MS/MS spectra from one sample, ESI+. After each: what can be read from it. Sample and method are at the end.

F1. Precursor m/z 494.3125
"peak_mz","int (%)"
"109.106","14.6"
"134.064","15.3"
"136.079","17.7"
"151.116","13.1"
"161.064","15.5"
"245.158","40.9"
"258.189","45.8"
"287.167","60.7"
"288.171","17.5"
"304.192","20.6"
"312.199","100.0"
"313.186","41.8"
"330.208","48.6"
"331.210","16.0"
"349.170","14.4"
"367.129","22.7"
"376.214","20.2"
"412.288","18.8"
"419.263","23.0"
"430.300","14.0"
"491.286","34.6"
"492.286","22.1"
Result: Precursor loses CH2O2 + H2O to 430.300. Elutes at 284 s.

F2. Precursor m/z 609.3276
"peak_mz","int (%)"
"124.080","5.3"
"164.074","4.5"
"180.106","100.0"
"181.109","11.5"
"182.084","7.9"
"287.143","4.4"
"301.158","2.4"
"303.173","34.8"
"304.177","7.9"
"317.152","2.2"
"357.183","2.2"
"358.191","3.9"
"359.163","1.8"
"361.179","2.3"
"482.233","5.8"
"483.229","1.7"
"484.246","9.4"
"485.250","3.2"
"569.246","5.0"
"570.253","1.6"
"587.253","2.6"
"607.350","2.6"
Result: Ion C33H45N4O7+, likely [M+H]+ of C33H44N4O7; structure open. Elutes at 285 s.

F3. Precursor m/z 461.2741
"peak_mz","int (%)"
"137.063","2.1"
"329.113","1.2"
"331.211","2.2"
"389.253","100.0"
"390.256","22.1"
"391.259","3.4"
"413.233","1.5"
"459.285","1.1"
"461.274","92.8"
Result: Ion C21H42NaO9+, likely [M+Na]+ of C21H42O9; structure open. Confidence 0.78. Elutes at 285 s.
Candidates for C21H42O9 [M+Na]+, with the chance of each: 24% CC(O)COC(C)COC(C)COC(C)COC(C)COC(C)COCCC(=O)O; 11% CC(O)COC(C)COC(C)COC(C)COC(C)COC(C)COC(C)C(=O)O (in silico); 65% other

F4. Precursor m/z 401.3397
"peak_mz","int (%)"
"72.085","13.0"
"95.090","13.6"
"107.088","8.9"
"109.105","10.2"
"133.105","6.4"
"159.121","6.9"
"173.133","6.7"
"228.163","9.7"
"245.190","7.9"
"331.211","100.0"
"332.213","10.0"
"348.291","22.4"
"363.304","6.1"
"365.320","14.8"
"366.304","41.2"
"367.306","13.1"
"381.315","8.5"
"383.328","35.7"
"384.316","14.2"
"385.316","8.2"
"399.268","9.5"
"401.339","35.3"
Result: Ion C22H45N2O4+, likely [M+H]+ of C22H44N2O4; structure open. Elutes at 286 s.

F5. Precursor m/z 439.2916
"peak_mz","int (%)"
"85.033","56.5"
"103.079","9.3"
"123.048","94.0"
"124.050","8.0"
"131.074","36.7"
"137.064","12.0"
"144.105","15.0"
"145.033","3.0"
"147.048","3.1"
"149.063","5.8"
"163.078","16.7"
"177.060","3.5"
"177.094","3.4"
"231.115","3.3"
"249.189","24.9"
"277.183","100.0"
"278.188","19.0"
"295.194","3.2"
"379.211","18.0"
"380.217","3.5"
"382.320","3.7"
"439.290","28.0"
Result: Tentative composition C21H43O9+. This ion alone may not settle the call. Elutes at 288 s.

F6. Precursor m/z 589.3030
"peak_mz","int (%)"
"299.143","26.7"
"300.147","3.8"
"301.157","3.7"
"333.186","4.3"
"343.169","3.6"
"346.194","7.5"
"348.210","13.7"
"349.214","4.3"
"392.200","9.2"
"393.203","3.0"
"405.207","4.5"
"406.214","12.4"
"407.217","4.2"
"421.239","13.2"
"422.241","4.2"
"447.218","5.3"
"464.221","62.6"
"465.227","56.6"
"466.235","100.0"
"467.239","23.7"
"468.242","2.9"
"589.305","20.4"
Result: Ion C33H41N4O6+, likely [M+H]+ of C33H40N4O6; structure open. Likely class: Tetrapyrroles and derivatives. Confidence 0.87. Elutes at 292 s.
Peak formulas, by exact mass: m/z 346.194 C22H24N3O+; m/z 348.210 C22H26N3O+; m/z 447.218 C28H31O5+; m/z 465.227 C28H33O6+; m/z 589.305 C33H41N4O6+ (precursor)
Candidates for C33H40N4O6 [M+H]+, with the chance of each: 13% CC=C1C(=CC2=NC(=Cc3[nH]c(CC4NC(=O)C(CC)=C4C)c(C)c3CCC(=O)O)C(CCC(=O)O)=C2C)NC(=O)C1C (in silico); 87% other

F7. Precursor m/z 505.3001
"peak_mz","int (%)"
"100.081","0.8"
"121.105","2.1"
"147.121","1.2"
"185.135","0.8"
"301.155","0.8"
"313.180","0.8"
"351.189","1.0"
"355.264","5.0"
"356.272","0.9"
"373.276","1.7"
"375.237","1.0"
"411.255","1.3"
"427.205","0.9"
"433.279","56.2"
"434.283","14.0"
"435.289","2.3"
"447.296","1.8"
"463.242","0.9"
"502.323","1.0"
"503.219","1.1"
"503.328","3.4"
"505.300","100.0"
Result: Tentative formulas, best first: C32H41O5+ (score 0.08, explains 69%). Elutes at 294 s.

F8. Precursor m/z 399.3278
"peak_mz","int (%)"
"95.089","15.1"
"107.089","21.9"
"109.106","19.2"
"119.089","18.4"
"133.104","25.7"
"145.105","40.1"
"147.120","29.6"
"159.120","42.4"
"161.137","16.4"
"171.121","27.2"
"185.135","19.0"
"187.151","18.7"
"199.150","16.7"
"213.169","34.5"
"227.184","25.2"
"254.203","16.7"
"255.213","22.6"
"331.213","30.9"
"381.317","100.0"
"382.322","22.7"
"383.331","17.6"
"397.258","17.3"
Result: Composition C27H43O2+; not identified further. A better scan would help confirm this. Much of the strong signal is not assigned to this ion. Elutes at 295 s.

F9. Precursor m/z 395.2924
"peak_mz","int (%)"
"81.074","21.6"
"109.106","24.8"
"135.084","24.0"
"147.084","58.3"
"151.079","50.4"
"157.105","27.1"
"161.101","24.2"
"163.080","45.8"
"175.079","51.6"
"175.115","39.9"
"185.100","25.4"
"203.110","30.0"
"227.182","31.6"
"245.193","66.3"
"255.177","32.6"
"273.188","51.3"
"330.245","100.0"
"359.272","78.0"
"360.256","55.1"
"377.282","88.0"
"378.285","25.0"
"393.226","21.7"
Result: Composition C22H39N2O4+; not identified further. A better scan would help confirm this. Much of the strong signal is not assigned to this ion. Elutes at 297 s.

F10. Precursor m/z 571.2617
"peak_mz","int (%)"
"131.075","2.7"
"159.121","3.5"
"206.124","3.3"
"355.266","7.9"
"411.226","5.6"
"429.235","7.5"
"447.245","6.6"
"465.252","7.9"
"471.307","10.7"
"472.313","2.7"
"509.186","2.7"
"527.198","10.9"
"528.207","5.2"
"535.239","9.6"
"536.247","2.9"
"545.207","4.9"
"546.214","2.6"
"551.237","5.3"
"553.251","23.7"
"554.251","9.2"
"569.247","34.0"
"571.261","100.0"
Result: Precursor loses H2O to 553.251, 2 H2O to 535.239. Tentative formulas, best first: C34H40N2O2PS+ (score 0.14, explains 96%). Elutes at 298 s.

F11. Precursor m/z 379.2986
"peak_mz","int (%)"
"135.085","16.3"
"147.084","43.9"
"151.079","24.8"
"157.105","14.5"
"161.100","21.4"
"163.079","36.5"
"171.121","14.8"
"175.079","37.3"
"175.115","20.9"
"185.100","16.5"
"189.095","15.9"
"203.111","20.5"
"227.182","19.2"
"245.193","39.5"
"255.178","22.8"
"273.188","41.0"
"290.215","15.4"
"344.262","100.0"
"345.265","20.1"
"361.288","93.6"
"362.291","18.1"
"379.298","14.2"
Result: Tentative composition C22H39N2O3+. A better scan would help confirm this. Much of the strong signal is not assigned to this ion. Elutes at 302 s.

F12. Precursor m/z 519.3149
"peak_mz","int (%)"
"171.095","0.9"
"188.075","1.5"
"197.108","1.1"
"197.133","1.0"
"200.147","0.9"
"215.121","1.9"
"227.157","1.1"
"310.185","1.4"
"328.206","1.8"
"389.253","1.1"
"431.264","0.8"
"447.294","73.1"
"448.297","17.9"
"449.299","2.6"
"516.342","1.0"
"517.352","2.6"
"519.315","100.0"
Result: Tentative composition C24H48NaO10+. This ion alone may not settle the call. Confidence 0.70. Elutes at 307 s.

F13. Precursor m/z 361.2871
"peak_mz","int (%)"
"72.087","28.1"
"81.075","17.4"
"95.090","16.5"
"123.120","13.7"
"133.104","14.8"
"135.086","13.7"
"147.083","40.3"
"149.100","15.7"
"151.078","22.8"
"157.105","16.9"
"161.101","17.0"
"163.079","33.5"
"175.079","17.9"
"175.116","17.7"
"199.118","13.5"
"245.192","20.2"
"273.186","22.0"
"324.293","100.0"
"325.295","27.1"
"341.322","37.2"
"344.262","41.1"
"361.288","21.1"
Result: Composition C22H37N2O2+; not identified further. A better scan would help confirm this. Much of the strong signal is not assigned to this ion. Elutes at 307 s.

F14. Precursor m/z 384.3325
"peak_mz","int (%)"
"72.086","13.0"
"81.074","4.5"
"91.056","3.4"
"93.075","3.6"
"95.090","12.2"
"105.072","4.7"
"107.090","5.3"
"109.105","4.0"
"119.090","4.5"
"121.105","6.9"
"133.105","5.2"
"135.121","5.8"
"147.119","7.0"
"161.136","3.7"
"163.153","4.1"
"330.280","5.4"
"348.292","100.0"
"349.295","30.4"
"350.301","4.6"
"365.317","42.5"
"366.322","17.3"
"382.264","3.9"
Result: Not annotated. Elutes at 308 s.

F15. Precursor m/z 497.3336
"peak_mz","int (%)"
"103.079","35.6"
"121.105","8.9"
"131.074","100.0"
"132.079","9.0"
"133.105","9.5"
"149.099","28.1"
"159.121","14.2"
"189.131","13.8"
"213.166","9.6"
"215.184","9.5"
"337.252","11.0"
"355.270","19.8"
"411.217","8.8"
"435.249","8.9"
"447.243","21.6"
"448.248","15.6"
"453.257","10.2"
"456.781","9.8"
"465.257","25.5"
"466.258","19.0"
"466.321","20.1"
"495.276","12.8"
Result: Tentative composition C24H49O10+. This ion alone may not settle the call. Much of the strong signal is not assigned to this ion. Elutes at 311 s.

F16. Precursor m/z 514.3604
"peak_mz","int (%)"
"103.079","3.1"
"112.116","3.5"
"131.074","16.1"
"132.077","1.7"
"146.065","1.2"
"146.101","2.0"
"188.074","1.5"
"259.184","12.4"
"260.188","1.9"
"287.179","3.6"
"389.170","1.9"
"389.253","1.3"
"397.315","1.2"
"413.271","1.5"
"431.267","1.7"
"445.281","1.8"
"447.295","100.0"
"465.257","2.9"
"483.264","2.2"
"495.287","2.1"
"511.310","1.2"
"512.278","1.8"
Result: Ion C24H52NO10+, likely [M+NH4]+ of C24H48O10; structure open. A better scan would help confirm this. Confidence 0.72. Elutes at 313 s.
Peak formulas, by exact mass: m/z 447.295 C23H43O8+
Candidates for C24H48O10 [M+NH4]+, with the chance of each: 13% CC(O)COC(C)COC(C)COC(C)COC(C)COC(C)COC(C)COC(C)C(=O)O (in silico); 87% other

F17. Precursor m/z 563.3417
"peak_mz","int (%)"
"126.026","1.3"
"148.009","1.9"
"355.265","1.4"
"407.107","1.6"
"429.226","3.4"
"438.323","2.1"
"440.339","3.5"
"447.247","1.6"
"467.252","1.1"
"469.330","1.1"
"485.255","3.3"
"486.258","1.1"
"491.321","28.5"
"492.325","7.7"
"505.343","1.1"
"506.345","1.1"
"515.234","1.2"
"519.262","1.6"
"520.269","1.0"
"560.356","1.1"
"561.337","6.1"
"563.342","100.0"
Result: Tentative composition C27H51N2O8S+. A better scan would help confirm this. Confidence 0.63. Elutes at 314 s.
Peak formulas, by exact mass: m/z 148.009 C4H6NO3S+; m/z 440.339 C25H46NO5+; m/z 485.255 C25H41O7S+; m/z 491.321 C24H47N2O6S+
Candidates for C27H50N2O8S [M+H]+, with the chance of each: 12% C[N+](C)(C)CC(CC(=O)[O-])OC(=O)CCCCCCCC=CCCCCCCCC(=O)NCCS(=O)(=O)O (in silico); 88% other

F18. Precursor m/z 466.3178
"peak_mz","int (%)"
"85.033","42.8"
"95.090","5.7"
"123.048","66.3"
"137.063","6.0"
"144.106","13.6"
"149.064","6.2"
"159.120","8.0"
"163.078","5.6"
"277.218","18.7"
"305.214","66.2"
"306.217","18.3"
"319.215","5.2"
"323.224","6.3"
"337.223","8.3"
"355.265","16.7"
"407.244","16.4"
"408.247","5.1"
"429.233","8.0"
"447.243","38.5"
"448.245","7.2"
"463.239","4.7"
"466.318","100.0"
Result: Ion C26H44NO6+, likely [M+H]+ of C26H43NO6; structure open. Elutes at 316 s.

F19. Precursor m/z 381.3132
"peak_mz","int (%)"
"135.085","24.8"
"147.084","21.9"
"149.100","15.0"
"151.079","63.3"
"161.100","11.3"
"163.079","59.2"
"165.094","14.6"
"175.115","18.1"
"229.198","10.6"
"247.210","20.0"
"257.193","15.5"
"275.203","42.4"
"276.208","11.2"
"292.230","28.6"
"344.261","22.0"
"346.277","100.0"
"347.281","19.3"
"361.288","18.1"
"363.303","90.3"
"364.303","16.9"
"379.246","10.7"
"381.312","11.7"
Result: Tentative composition C22H41N2O3+. A better scan would help confirm this. Much of the strong signal is not assigned to this ion. Elutes at 318 s.

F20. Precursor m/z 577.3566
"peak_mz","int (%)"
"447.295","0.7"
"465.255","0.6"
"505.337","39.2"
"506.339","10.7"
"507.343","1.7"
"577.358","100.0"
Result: Ion C27H54NaO11+, likely [M+Na]+ of C27H54O11; structure open. This ion alone may not settle the call. Confidence 0.89. Elutes at 326 s.

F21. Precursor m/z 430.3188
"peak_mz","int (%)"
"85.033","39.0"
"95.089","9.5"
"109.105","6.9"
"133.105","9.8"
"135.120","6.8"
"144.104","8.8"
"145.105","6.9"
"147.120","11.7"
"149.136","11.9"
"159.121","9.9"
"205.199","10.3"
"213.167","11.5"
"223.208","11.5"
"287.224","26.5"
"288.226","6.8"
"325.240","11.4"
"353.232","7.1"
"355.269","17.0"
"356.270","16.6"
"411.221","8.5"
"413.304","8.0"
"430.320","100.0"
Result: Tentative composition C23H44NO6+. Elutes at 326 s.

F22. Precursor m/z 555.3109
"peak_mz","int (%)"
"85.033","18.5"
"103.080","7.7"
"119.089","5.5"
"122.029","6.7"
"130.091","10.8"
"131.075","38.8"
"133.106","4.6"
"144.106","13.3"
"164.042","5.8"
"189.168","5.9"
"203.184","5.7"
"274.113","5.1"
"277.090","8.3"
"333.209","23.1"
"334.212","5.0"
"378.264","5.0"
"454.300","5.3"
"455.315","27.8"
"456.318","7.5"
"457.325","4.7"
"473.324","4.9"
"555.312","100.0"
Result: Not annotated. Elutes at 327 s.

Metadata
Organism: Mus musculus
Instrument: impact
Run details: method: LC-MS C18 positive ESI, maXis Impact; treatment: Trypanosoma cruzi infection (CL+Luc); material: feces; time: day 24 post-infection; infection phase: post; latitude and longitude as deposited: 32.84 N, 117.26 W; health: Chagas disease (infected); extract: 50% methanol
Repository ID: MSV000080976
